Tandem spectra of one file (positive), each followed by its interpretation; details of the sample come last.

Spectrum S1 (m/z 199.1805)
[55.055,4%],[57.034,4%] <C3H5O+>,[57.071,4%] <C4H9+>,[67.055,4%] <C5H7+>,[69.071,35%] <C5H9+>,[71.050,10%] <C4H7O+>,[74.097,74%] <C4H12N+>,[80.948,100%],[81.070,12%] <C6H9+>,[82.945,52%],[83.086,14%] <C6H11+>,[85.065,7%] <C5H9O+>,[93.070,7%] <C7H9+>,[95.086,8%] <C7H11+>,[97.065,5%] <C6H9O+>,[97.101,9%] <C7H13+>,[100.076,26%] <C5H10NO+>,[107.086,11%] <C8H11+>,[109.102,6%] <C8H13+>,[111.044,4%],[111.081,7%] <C7H11O+>,[111.117,21%] <C8H15+>,[121.101,10%] <C9H13+>,[123.117,6%] <C9H15+>,[125.096,5%] <C8H13O+>,[135.117,6%] <C10H15+>,[139.075,7%],[139.112,4%] <C9H15O+>,[153.091,5%],[153.127,5%] <C10H17O+>,[163.112,4%],[163.148,11%],[181.085,6%],[181.122,8%],[181.158,5%],[199.180,48%] <C11H23N2O+ precursor>
Annotation: Tentative composition C11H23N2O+. This spectrum alone may not be enough to confirm it. Estimated probability 0.81. Elutes at 23.5 min.
Ranked candidates for C11H22N2O [M+H]+: 3-cyclohexyl-1,1-diethylurea, CCN(CC)C(=O)NC1CCCCC1 (10%); other (90%)

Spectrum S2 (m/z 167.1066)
[55.055,3%],[57.034,13%] <C3H5O+>,[67.055,7%] <C5H7+>,[69.071,15%] <C5H9+>,[71.050,7%] <C4H7O+>,[79.055,10%] <C6H7+>,[81.070,14%] <C6H9+>,[83.050,3%],[83.086,15%] <C6H11+>,[85.065,3%],[93.070,20%] <C7H9+>,[95.050,3%],[95.086,13%] <C7H11+>,[97.065,10%] <C6H9O+>,[97.101,3%],[107.049,30%] <C7H7O+>,[107.086,71%] <C8H11+>,[109.065,22%] <C7H9O+>,[109.101,7%] <C8H13+>,[111.044,3%],[111.081,15%] <C7H11O+>,[121.065,10%] <C8H9O+>,[121.101,47%] <C9H13+>,[123.081,9%] <C8H11O+>,[123.117,7%] <C9H15+>,[125.060,6%] <C7H9O2+>,[125.071,3%],[125.096,21%] <C8H13O+>,[131.086,11%] <C10H11+>,[139.075,14%] <C8H11O2+>,[139.112,9%] <C9H15O+>,[149.023,100%],[149.060,4%],[149.096,45%] <C10H13O+>,[149.132,27%],[167.107,78%] <C10H15O2+ precursor>
Annotation: Ion C10H15O2+, likely [M+H]+ of C10H14O2; structure open. Estimated probability 0.78. Elutes at 23.5 min.

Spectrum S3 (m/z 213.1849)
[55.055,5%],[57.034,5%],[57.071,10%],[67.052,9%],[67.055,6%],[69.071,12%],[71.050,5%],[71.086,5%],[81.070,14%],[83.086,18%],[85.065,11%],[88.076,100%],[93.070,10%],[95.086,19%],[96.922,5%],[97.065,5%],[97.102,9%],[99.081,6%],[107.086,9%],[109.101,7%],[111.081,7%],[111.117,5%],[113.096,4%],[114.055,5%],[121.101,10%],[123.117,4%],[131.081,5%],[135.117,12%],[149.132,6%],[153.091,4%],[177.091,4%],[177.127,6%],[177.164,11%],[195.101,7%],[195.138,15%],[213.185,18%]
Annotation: The ion is C13H25O2+. Elutes at 23.6 min.

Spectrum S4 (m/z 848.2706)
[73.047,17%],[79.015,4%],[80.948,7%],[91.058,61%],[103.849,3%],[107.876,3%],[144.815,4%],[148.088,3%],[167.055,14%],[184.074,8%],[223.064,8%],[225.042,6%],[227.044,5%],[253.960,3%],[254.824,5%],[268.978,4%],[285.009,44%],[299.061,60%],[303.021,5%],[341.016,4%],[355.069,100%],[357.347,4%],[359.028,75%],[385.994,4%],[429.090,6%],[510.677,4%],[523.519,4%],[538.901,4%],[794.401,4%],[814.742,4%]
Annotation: Reads as siloxane background ion. Estimated probability 0.95. Elutes at 23.6 min.

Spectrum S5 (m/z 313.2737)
[55.055,4%],[57.034,8%] <C3H5O+>,[57.071,39%] <C4H9+>,[57.947,3%],[67.055,4%],[69.071,5%] <C5H9+>,[71.086,48%] <C5H11+>,[80.948,100%],[81.070,16%] <C6H9+>,[83.086,25%] <C6H11+>,[85.102,19%] <C6H13+>,[91.055,30%] <C7H7+>,[93.912,3%],[95.086,28%] <C7H11+>,[96.894,4%],[97.102,17%] <C7H13+>,[109.102,16%] <C8H13+>,[118.861,3%],[123.117,6%] <C9H15+>,[135.116,3%],[137.132,5%] <C10H17+>,[138.906,5%],[145.821,3%],[149.023,13%],[196.865,4%],[203.210,3%],[226.759,3%],[231.159,5%],[236.736,3%],[245.929,3%],[247.242,3%],[268.263,4%],[313.273,53%] <C19H37O3+ precursor>
Annotation: The ion is C19H37O3+. Estimated probability 1.00. Elutes at 23.6 min.

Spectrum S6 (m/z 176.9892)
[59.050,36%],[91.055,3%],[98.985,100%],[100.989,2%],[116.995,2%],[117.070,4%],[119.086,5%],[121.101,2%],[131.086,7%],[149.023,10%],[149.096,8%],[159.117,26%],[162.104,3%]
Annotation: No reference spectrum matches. No formula scored well. Elutes at 23.6 min.

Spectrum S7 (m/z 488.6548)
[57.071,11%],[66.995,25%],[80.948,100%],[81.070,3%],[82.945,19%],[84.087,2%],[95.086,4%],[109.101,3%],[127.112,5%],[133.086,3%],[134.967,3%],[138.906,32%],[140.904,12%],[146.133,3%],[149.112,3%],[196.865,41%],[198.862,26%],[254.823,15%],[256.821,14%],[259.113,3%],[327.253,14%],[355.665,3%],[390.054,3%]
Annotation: Reads as inorganic or metal-containing ion. Estimated probability 0.80. Elutes at 23.6 min.

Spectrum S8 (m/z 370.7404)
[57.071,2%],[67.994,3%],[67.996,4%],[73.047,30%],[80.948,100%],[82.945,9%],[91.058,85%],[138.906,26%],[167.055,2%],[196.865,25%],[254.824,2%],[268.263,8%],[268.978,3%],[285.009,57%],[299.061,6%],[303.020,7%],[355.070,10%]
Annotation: Likely salt cluster ion: Cl6Na7+. Estimated probability 0.61. Elutes at 23.6 min.

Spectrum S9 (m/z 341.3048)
[57.034,8%] <C3H5O+>,[57.071,50%] <C4H9+>,[67.055,11%] <C5H7+>,[69.071,14%] <C5H9+>,[71.086,65%] <C5H11+>,[73.047,23%],[81.070,24%] <C6H9+>,[83.086,12%] <C6H11+>,[85.102,35%] <C6H13+>,[87.042,6%],[89.060,7%],[91.058,100%],[95.086,36%] <C7H11+>,[97.101,26%] <C7H13+>,[99.044,5%] <C5H7O2+>,[109.101,13%] <C8H13+>,[111.117,9%] <C8H15+>,[121.065,7%] <C8H9O+>,[123.117,12%] <C9H15+>,[133.115,6%],[147.152,6%],[149.096,22%] <C10H13O+>,[164.921,30%],[279.716,5%],[341.305,75%] <C21H41O3+ precursor>
Annotation: The ion is C21H41O3+. Class: Glycerolipids. Estimated probability 1.00. Elutes at 23.6 min.

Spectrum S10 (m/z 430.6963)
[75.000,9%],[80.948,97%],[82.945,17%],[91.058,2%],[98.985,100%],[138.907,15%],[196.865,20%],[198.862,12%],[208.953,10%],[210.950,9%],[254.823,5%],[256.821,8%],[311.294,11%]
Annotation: Reads as inorganic or metal-containing ion. Estimated probability 0.80. Elutes at 23.7 min.

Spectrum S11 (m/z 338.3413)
[57.071,57%] <C4H9+>,[67.055,16%] <C5H7+>,[69.071,68%] <C5H9+>,[71.086,53%] <C5H11+>,[81.070,54%] <C6H9+>,[83.086,99%] <C6H11+>,[85.102,23%] <C6H13+>,[93.070,14%] <C7H9+>,[95.086,54%] <C7H11+>,[97.065,18%] <C6H9O+>,[97.102,100%] <C7H13+>,[100.076,29%] <C5H10NO+>,[101.060,28%],[107.086,24%] <C8H11+>,[109.101,40%] <C8H13+>,[111.081,24%] <C7H11O+>,[111.117,51%] <C8H15+>,[114.092,37%] <C6H12NO+>,[121.101,39%] <C9H13+>,[123.117,24%] <C9H15+>,[125.096,23%] <C8H13O+>,[125.133,23%] <C9H17+>,[128.107,30%] <C7H14NO+>,[135.117,49%] <C10H15+>,[139.112,22%] <C9H15O+>,[142.123,10%] <C8H16NO+>,[149.132,28%] <C11H17+>,[153.128,11%] <C10H17O+>,[156.138,13%] <C9H18NO+>,[163.148,24%] <C12H19+>,[170.154,13%] <C10H20NO+>,[177.164,16%] <C13H21+>,[184.170,11%] <C11H22NO+>,[303.304,38%],[321.315,43%] <C22H41O+>,[338.341,68%] <C22H44NO+ precursor>
Annotation: Ion C22H44NO+, likely [M+H]+ of C22H43NO; structure open. Class: Fatty Acyls. Estimated probability 0.95. Elutes at 23.7 min.

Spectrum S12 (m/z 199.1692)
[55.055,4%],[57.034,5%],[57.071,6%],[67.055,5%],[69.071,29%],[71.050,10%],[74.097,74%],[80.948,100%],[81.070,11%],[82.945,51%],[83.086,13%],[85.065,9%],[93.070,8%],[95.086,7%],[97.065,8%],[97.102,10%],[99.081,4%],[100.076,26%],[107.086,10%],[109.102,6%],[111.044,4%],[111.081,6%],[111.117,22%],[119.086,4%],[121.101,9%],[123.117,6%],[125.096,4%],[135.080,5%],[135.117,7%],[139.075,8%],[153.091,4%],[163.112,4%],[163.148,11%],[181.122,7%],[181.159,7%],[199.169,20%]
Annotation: Ion C12H23O2+, likely [M+H]+ of C12H22O2; structure open. Some main peaks are unassigned, so the spectrum may be mixed. Elutes at 23.7 min.

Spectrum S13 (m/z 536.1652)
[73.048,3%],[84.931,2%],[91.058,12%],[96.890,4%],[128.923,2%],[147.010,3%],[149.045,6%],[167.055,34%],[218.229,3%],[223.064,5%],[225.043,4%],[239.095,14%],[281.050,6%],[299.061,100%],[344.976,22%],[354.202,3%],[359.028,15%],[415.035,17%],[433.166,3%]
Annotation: Reads as siloxane background ion. Estimated probability 0.95. Elutes at 23.7 min.

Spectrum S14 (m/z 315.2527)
[67.055,3%],[68.040,7%],[68.042,3%],[69.071,3%],[71.050,2%],[71.086,2%],[80.948,100%],[81.070,11%] <C6H9+>,[82.945,32%],[85.065,3%],[93.070,3%],[95.086,9%] <C7H11+>,[97.065,3%],[97.102,8%] <C7H13+>,[107.086,4%],[111.117,3%],[121.101,40%] <C9H13+>,[131.086,4%] <C10H11+>,[138.907,3%],[139.112,94%] <C9H15O+>,[149.096,13%] <C10H13O+>,[157.122,14%] <C9H17O2+>,[167.107,4%] <C10H15O2+>,[185.117,10%] <C10H17O3+>,[187.112,3%],[196.865,3%],[198.862,2%],[203.128,100%] <C10H19O4+>,[246.087,2%],[259.190,4%]
Annotation: Ion C18H35O4+, likely [M+H]+ of C18H34O4; structure open. Class: Fatty Acyls. Estimated probability 1.00. Elutes at 23.8 min.
Ranked candidates for C18H34O4 [M+H]+: Dibutyl sebacate, CCCCOC(=O)CCCCCCCCC(=O)OCCCC (28%); bis(2-methylpropyl) decanedioate, CC(C)COC(=O)CCCCCCCCC(=O)OCC(C)C (6%); 1-O-butyl 10-O-(2-methylpropyl) decanedioate, CCCCOC(=O)CCCCCCCCC(=O)OCC(C)C (3%); other (63%)

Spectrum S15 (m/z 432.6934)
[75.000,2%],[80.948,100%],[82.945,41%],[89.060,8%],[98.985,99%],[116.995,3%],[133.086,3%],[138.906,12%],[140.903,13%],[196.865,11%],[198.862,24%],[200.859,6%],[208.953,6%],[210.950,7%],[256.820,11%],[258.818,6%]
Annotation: Reads as inorganic or metal-containing ion. Estimated probability 0.80. Elutes at 23.8 min.

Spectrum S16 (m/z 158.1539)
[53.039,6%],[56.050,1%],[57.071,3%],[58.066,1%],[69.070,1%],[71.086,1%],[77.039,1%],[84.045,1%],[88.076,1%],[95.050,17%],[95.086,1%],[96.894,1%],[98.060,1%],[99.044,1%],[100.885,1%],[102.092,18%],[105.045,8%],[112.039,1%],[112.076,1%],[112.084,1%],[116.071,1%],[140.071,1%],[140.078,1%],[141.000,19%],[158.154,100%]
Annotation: Ion C9H20NO+, likely [M+H]+ of C9H19NO; structure open. Elutes at 23.8 min.

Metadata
Mass spectrometer: Q Exactive
Study design: Spatial metabolomics of deep-sea mussel gill tissue hosting intracellular symbiotic bacteria. The UPLC-MS/MS assay profiles gill filament extracts from several Bathymodiolus and related mussel species, alongside blanks.
Run details: run type: blank
Title: MetaboLights MTBLS746 - GNPS Spatial metabolomics of in situ, host-microbe interactions (UPLC-MS/MS assay)
